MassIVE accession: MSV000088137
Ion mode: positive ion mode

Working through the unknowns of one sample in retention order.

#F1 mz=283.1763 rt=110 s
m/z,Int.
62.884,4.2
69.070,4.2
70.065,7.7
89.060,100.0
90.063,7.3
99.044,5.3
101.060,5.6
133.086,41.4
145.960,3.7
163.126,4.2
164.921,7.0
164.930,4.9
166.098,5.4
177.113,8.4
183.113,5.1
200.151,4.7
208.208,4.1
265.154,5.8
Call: Likely Hexaethylene glycol, OCCOCCOCCOCCOCCOCCO (C12H26O7, [M+H]+). Likely class: Organooxygen compounds. A better scan would help confirm this.
Assigned peaks: 69.070: C5H9+; 89.060: C4H9O2+ (*CCOCCO); 99.044: C5H7O2+; 101.060: C5H9O2+; 133.086: C6H13O3+ (*CCOCCOCCO); 177.113: C8H17O4+ (*CCOCCOCCOCCO)
Possible structures for C12H26O7 [M+H]+ (probability): Hexaethylene glycol, OCCOCCOCCOCCOCCOCCO: 0.81; something else: 0.19

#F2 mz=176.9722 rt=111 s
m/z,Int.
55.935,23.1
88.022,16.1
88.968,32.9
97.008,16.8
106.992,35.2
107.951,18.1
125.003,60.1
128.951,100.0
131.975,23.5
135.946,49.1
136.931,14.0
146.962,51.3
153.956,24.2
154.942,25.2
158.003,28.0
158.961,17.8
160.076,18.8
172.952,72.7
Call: Likely inorganic or metal-containing ion.

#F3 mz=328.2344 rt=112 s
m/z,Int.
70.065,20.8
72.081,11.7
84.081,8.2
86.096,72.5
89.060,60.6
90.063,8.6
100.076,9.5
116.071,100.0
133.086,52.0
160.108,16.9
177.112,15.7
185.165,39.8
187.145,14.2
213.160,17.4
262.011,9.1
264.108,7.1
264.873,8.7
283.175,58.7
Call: Ion formula probably C14H34NO7+. A better scan would help confirm this.
Assigned peaks: 89.060: C4H9O2+; 133.086: C6H13O3+; 177.112: C8H17O4+; 283.175: C12H27O7+ (C2H7N lost)

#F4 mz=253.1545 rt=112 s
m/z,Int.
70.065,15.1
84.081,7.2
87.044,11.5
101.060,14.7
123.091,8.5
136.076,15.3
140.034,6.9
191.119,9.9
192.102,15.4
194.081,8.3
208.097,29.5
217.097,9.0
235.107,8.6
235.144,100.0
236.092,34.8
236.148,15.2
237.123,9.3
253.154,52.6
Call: Ion formula probably C13H21N2O3+. A better scan would help confirm this.
Assigned peaks: 70.065: C4H8N+; 84.081: C5H10N+; 87.044: C4H7O2+; 101.060: C5H9O2+; 123.091: C7H11N2+; 136.076: C8H10NO+; 140.034: C6H6NO3+; 191.119: C11H15N2O+ (C2H6O2 lost); 192.102: C11H14NO2+ (C2H7NO lost); 194.081: C10H12NO3+ (C3H9N lost); 208.097: C11H14NO3+ (C2H7N lost); 235.144: C13H19N2O2+ (H2O lost); 237.123: C12H17N2O3+ (CH4 lost); 253.154: C13H21N2O3+ precursor

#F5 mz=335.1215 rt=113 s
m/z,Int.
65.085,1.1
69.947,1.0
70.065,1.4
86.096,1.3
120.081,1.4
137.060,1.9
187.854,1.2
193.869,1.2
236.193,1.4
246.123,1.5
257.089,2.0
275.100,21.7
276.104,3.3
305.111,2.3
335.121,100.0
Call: Ion C14H20N2NaO6+, likely [M+Na]+ of C14H20N2O6; structure open.
Assigned peaks: 70.065: C4H8N+; 86.096: C5H12N+; 120.081: C8H10N+; 137.060: C8H9O2+; 257.089: C12H14N2NaO3+ (C2H6O3 lost); 275.100: C12H16N2NaO4+ (C2H4O2 lost); 305.111: C13H18N2NaO5+ (CH2O lost); 335.121: C14H20N2NaO6+ precursor

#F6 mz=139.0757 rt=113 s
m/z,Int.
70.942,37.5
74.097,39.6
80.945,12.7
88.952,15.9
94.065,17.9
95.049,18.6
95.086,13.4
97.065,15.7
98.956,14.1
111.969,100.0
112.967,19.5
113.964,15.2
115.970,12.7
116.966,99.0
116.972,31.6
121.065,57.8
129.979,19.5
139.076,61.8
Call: Ion formula C8H11O2+; adduct and structure open. A better scan would help confirm this. Much of the strong signal is not assigned to this ion.

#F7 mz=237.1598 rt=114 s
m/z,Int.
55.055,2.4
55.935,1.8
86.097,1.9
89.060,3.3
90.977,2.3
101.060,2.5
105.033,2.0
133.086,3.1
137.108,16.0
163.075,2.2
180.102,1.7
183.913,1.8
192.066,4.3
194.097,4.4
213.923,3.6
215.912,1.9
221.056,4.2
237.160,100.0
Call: Ion formula probably C13H21N2O2+.
Assigned peaks: 55.055: C4H7+; 86.097: C5H12N+; 101.060: C5H9O2+; 105.033: C7H5O+; 137.108: C8H13N2+; 163.075: C10H11O2+ (C3H10N2 lost); 180.102: C10H14NO2+ (C3H7N lost); 237.160: C13H21N2O2+ precursor

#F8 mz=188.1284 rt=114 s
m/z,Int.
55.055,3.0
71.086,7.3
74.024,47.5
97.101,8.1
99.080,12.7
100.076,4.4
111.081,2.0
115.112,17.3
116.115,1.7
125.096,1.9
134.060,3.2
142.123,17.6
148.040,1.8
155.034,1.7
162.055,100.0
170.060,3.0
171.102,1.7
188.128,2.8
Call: Ion formula C9H18NO3+; adduct and structure open. Much of the strong signal is not assigned to this ion.

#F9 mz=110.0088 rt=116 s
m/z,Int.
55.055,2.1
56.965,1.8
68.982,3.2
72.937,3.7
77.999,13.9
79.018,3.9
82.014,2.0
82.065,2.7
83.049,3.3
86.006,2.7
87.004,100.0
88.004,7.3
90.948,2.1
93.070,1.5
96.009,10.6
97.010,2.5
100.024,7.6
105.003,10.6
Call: Reads as magnesium adduct ion (MgC3H4NO2+).

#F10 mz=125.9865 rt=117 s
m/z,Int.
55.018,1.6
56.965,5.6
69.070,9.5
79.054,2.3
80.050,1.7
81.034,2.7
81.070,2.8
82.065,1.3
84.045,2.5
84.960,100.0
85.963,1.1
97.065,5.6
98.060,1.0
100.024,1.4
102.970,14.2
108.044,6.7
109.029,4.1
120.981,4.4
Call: Reads as calcium adduct ion (CaC3H4NO2+).

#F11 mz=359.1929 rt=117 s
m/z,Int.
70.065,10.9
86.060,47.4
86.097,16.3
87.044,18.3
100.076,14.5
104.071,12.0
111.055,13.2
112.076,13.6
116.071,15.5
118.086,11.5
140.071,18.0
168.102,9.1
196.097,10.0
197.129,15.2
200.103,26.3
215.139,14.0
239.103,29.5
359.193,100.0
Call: Ion formula probably C15H27N4O6+. The call may need more than this one scan.
Assigned peaks: 70.065: C4H8N+; 86.060: C4H8NO+; 86.097: C5H12N+; 87.044: C4H7O2+; 100.076: C5H10NO+; 104.071: C4H10NO2+; 111.055: C5H7N2O+; 112.076: C6H10NO+; 116.071: C5H10NO2+; 118.086: C5H12NO2+; 140.071: C7H10NO2+; 168.102: C9H14NO2+; 196.097: C10H14NO3+; 197.129: C10H17N2O2+; 200.103: C8H14N3O3+; 215.139: C10H19N2O3+; 239.103: C11H15N2O4+; 359.193: C15H27N4O6+ precursor

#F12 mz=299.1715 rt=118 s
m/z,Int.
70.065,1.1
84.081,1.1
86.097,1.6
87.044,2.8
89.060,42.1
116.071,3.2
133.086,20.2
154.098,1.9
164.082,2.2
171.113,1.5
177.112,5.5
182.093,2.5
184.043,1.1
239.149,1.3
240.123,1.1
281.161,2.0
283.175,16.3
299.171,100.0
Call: Ion formula probably C13H23N4O4+. The call may need more than this one scan.
Assigned peaks: 87.044: C4H7O2+; 89.060: C4H9O2+; 116.071: C5H10NO2+; 133.086: C6H13O3+; 154.098: C7H12N3O+; 164.082: C8H10N3O+; 177.112: C8H17O4+; 182.093: C8H12N3O2+; 281.161: C13H21N4O3+ (H2O lost); 299.171: C13H23N4O4+ precursor
Possible structures for C13H22N4O4 [M+H]+ (probability): CCCC(=O)NC(CCCN=C1NC(=O)C(C)N1)C(=O)O (in silico): 0.11; something else: 0.89

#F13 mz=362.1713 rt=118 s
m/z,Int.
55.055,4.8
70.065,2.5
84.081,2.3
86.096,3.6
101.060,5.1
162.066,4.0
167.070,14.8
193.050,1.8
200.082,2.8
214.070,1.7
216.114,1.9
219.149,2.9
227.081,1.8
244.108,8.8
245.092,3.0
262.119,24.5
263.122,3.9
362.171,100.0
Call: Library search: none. Candidate ion formulas, none certain: C18H24N3O5+ (89% of fragment height). Top candidate: [M+H]+ of C18H23N3O5. If C18H24N3O5+: main product ions: 262.119 C13H16N3O3+, 245.092 C13H13N2O3+, 244.108 C13H14N3O2+, 227.081 C13H11N2O2+, 219.149 C13H19N2O+, 216.114 C12H14N3O+, 214.070 C9H12NO5+, 200.082 C11H10N3O+, 193.050 C10H9O4+, 167.070 C9H11O3+, 162.066 C8H8N3O+, 101.060 C5H9O2+, 86.096 C5H12N+, 84.081 C5H10N+, 70.065 C4H8N+, 55.055 C4H7+.

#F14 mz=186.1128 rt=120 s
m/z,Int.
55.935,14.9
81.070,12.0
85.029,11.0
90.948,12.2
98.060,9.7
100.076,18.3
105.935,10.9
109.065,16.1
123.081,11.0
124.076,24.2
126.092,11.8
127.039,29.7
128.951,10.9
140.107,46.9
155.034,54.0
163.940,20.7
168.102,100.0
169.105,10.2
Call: Ion formula probably C9H16NO3+.
Assigned peaks: 81.070: C6H9+; 85.029: C4H5O2+; 98.060: C5H8NO+ (C4H8O2 lost); 100.076: C5H10NO+ (C4H6O2 lost); 109.065: C7H9O+ (C2H7NO2 lost); 123.081: C8H11O+ (CH5NO2 lost); 124.076: C7H10NO+ (C2H6O2 lost); 126.092: C7H12NO+ (C2H4O2 lost); 127.039: C6H7O3+ (C3H9N lost); 140.107: C8H14NO+ (CH2O2 lost); 168.102: C9H14NO2+ (H2O lost)

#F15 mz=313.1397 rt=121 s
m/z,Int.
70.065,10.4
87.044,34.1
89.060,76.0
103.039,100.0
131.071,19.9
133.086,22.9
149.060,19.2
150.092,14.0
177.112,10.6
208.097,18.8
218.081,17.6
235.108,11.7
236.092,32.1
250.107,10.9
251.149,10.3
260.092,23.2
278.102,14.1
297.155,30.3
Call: Ion C14H21N2O6+, likely [M+NH4]+ of C14H17NO6; structure open.
Assigned peaks: 70.065: C4H8N+; 87.044: C4H7O2+; 89.060: C4H9O2+; 103.039: C4H7O3+; 131.071: C6H11O3+; 133.086: C6H13O3+; 149.060: C9H9O2+; 150.092: C9H12NO+; 177.112: C8H17O4+; 208.097: C11H14NO3+; 218.081: C12H12NO3+ (C2H9NO3 lost); 235.108: C12H15N2O3+ (C2H6O3 lost); 236.092: C12H14NO4+ (C2H7NO2 lost); 250.107: C13H16NO4+ (CH5NO2 lost); 260.092: C14H14NO4+ (2 H2O + NH3 lost); 278.102: C14H16NO5+ (H2O + NH3 lost)

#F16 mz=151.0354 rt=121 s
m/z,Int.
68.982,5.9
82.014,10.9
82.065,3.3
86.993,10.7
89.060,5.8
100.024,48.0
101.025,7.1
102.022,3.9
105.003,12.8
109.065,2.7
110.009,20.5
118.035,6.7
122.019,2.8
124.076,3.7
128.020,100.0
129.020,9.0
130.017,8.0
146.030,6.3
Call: Reads as magnesium adduct ion (MgC5H7N2O2+).

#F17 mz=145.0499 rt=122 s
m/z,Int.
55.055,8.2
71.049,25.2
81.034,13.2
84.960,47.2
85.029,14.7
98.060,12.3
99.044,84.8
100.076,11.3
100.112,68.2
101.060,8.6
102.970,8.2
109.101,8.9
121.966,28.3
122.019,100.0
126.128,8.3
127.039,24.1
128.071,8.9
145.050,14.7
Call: Ion formula C6H9O4+; adduct and structure open. Much of the strong signal is not assigned to this ion.

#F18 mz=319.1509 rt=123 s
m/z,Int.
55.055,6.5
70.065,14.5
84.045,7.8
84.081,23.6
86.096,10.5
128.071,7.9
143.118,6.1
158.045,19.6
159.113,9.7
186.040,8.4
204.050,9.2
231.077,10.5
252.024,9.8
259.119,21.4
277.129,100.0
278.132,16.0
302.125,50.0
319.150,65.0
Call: Ion formula probably C14H19N6O3+. A better scan would help confirm this.
Assigned peaks: 55.055: C4H7+; 70.065: C4H8N+; 84.045: C4H6NO+; 84.081: C5H10N+; 86.096: C5H12N+; 128.071: C6H10NO2+; 143.118: C7H15N2O+; 158.045: C4H6N4O3+•; 159.113: C7H15N2O2+; 231.077: C12H11N2O3+ (C2H8N4 lost); 259.119: C13H15N4O2+ (CH4N2O lost); 277.129: C13H17N4O3+ (CH2N2 lost); 302.125: C14H16N5O3+ (NH3 lost); 319.150: C14H19N6O3+ precursor

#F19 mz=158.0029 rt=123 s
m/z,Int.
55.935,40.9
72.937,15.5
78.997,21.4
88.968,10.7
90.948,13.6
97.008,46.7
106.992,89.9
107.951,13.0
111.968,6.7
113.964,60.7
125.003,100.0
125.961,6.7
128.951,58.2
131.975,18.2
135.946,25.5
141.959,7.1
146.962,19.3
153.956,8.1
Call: Reads as iron adduct ion (FeC5H10O2+). A better scan would help confirm this.

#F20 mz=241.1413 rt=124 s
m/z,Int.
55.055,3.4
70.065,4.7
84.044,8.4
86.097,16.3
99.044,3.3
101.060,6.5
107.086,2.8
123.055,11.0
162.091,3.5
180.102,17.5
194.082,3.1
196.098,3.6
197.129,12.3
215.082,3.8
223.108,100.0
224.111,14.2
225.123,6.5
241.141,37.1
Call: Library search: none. No formula scored well. By mass alone: 101.060 C5H9O2+, 86.097 C5H12N+.

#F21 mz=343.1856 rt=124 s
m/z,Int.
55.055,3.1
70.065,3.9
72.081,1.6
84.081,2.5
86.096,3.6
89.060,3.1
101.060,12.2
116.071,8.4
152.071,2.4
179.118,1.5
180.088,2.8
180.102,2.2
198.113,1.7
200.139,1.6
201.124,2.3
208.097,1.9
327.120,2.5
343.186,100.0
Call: Ion formula probably C16H27N2O6+. Another ion of the same compound would help confirm this.
Assigned peaks: 55.055: C4H7+; 70.065: C4H8N+; 72.081: C4H10N+; 84.081: C5H10N+; 86.096: C5H12N+; 89.060: C4H9O2+; 101.060: C5H9O2+; 116.071: C5H10NO2+; 152.071: C8H10NO2+; 179.118: C10H15N2O+; 180.102: C10H14NO2+; 198.113: C10H16NO3+; 201.124: C9H17N2O3+; 208.097: C11H14NO3+; 343.186: C16H27N2O6+ precursor

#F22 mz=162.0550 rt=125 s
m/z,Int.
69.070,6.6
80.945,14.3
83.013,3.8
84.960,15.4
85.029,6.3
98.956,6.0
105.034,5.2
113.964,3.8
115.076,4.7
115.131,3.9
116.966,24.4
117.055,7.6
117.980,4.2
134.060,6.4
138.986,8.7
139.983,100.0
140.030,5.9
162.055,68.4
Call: Ion formula probably C9H8NO2+. Much of the strong signal is not assigned to this ion.

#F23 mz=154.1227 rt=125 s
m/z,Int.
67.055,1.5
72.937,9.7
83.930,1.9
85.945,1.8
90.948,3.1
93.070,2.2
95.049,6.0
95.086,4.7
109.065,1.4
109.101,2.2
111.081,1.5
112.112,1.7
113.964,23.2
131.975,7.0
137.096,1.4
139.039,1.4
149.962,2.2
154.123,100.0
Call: Ion formula probably C9H16NO+. A better scan would help confirm this.

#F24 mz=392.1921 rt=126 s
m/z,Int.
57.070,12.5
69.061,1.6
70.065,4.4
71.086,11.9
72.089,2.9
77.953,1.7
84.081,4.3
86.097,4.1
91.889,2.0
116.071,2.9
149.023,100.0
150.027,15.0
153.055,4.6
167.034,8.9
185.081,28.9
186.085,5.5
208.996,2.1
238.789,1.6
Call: Ion formula probably C17H30NO9+.
Assigned peaks: 57.070: C4H9+; 71.086: C5H11+; 149.023: C8H5O3+; 153.055: C8H9O3+; 167.034: C8H7O4+; 185.081: C9H13O4+

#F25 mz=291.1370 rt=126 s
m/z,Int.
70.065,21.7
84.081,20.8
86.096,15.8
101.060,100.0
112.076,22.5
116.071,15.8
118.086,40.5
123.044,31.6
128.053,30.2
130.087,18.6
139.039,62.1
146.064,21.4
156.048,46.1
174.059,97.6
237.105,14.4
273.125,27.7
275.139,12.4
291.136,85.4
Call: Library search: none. Candidate ion formulas, none certain: C12H23N2O4S+ (88% of fragment height). Top candidate: [M+H]+ of C12H22N2O4S. If C12H23N2O4S+: main product ions: 237.105 C12H17N2OS+, 174.059 C7H12NO2S+, 156.048 C7H10NOS+, 146.064 C6H12NOS+, 139.039 C7H7O3+, 130.087 C6H12NO2+, 128.053 C6H10NS+, 123.044 C7H7O2+, 118.086 C5H12NO2+, 116.071 C5H10NO2+, 112.076 C6H10NO+, 101.060 C5H9O2+, 86.096 C5H12N+, 84.081 C5H10N+, 70.065 C4H8N+. Neutral losses: H2O to 273.125, 3 H2O to 237.105.
